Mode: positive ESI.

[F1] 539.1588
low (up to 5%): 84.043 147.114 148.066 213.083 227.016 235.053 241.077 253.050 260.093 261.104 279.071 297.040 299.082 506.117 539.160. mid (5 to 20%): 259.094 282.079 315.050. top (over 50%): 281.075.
Tentative composition C20H28N4NaO12+. Another ion of the same compound would help confirm this. RT 0.7 min.

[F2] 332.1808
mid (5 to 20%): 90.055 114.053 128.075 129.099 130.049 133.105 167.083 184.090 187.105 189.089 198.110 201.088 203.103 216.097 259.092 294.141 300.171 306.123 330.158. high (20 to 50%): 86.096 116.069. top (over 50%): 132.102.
Small ions: 116.069 C5H10NO2+, 90.055 C3H8NO2+, 86.096 C5H12N+. Formula candidates: C14H26N3O6+ (76% of fragment height). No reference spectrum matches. RT 0.7 min.

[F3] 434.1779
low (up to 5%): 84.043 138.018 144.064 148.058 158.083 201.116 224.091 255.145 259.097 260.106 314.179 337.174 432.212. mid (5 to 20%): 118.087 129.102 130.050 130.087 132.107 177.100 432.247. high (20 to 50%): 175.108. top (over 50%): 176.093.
Small ions: 118.087 C5H12NO2+. Formula: undetermined. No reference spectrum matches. RT 0.7 min.

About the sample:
Organism or sample type: Mus musculus
MS platform: maXis
Study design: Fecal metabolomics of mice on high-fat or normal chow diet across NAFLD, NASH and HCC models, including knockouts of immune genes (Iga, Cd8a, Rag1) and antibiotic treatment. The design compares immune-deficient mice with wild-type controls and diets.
Run details: health: NASH, obesity, HCC,CD8KO, ABX; method: reverse phase C18, ESI positive, maXis Impact HD; material: feces; genotype: Cd8a knockout; extract: ethanol-water (9:1); treatment: high-fat diet; time: 11 months; strain: C57Bl/6; antibiotics: ampicillin, vancomycin, neomycin, metronidazole
Data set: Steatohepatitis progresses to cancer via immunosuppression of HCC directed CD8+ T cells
